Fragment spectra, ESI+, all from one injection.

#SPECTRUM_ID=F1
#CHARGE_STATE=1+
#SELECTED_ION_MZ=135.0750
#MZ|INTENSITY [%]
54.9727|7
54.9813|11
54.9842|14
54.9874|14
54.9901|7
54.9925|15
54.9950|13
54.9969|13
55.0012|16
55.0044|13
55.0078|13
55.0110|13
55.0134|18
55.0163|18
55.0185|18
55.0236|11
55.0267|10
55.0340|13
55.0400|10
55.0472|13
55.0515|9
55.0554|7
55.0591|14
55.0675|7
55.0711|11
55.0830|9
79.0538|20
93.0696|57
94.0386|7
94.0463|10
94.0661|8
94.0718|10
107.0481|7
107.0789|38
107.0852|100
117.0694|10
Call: Neutral losses: CO to 107.0789. RT = 469 s

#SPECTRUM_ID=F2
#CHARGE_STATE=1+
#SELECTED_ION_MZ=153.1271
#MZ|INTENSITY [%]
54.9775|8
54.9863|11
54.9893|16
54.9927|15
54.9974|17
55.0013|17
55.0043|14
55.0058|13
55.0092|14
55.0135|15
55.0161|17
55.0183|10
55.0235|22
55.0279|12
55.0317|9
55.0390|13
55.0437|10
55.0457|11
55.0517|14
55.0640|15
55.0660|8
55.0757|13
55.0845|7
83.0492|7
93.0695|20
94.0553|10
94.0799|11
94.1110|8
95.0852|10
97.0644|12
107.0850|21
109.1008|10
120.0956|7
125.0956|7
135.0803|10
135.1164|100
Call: Ion formula C10H17O+; adduct and structure open. Some main peaks are unassigned, so the spectrum may be mixed. RT = 476 s

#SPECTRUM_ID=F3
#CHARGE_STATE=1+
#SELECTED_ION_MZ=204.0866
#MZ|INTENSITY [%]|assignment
54.9787|6|
54.9824|5|
54.9870|6|
54.9901|7|
54.9936|6|
54.9981|5|
55.0027|6|
55.0054|7|
55.0129|9|
55.0282|6|
55.0349|4|
55.0409|5|
55.0531|6|C4H7+
55.0653|5|
55.0771|4|
126.0546|28|C6H8NO2+ loss of C2H6O3
138.0547|36|C7H8NO2+ loss of CH6O3
144.0652|4|C6H10NO3+ loss of C2H4O2
168.0653|40|C8H10NO3+ loss of 2 H2O
186.0758|100|C8H12NO4+ loss of H2O
Call: C8H14NO5+; most likely C8H13NO5 as [M+H]+. No structure assigned. Confidence 0.77. RT = 489 s

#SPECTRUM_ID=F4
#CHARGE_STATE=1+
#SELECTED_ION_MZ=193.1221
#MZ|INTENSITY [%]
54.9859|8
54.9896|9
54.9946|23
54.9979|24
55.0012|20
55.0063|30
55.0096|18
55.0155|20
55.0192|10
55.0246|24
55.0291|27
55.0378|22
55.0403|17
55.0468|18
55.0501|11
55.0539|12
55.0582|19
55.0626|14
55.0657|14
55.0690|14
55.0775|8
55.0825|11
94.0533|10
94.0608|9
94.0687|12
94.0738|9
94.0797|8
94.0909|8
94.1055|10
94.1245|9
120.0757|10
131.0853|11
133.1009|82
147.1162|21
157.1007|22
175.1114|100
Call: Ion formula C12H17O2+; adduct and structure open. Some main peaks are unassigned, so the spectrum may be mixed. RT = 497 s

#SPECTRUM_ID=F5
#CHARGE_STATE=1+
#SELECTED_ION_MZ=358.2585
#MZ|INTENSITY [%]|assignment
94.0131|7|CH4NO4+
94.0203|7|
94.0407|12|C6H6O+•
94.0469|13|
94.0599|14|
94.0659|7|C6H8N+
94.0789|5|
94.0877|6|
94.0981|11|
94.1130|10|
94.1233|6|
94.8753|7|
95.0852|16|C7H11+
120.0767|9|
137.1321|68|C10H17+
138.8779|4|
142.9001|4|
155.1428|100|C10H19O+
170.9714|6|
196.1799|4|
196.2007|9|
196.2340|5|
200.1390|14|
215.1638|8|C12H23O3+
239.0194|4|
270.1716|11|
284.0679|4|
299.1848|61|C16H27O5+ loss of C3H9N
322.2741|13|
340.2821|20|
341.0248|6|
341.0825|34|
341.1939|5|
342.9396|10|
348.9197|5|
352.8747|13|
Call: Best ion formula, uncertain: C19H36NO5+. Confidence 0.88. RT = 498 s

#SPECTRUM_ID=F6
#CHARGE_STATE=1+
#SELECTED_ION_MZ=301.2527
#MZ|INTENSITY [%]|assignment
94.0502|4|
165.0908|9|
187.1479|7|C14H19+
191.1037|54|
200.1374|4|
205.1583|7|C14H21O+ loss of C7H12
283.1316|5|
283.1687|20|
283.2415|100|C21H31+ loss of H2O
Call: Best ion formula, uncertain: C21H33O+. Confidence 0.85. RT = 509 s.
Candidates, with the chance of each: 3alpha-hydroxy-5alpha-pregnan-20-one, CC(=O)C1CCC2C3CCC4CC(O)CCC4(C)C3CCC12C as [M+H-H2O]+ 30%; CCC1CC2C3CCC(=O)C3(C)CCC2C2(C)CCCC=C12 as [M+H]+ 18%; 5alpha-Pregn-2-en-20-one, CC(=O)C1CCC2C3CCC4CC=CCC4(C)C3CCC12C as [M+H]+ 15%; other 37%

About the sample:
Sample origin: Homo sapiens
Instrument: LTQ Orbitrap
Material: urine
Method: positive ionization, DDA, LTQ Orbitrap
Time: 48 h
Treatment: blueberry (Vaccinium corymbosum) supplement
Study: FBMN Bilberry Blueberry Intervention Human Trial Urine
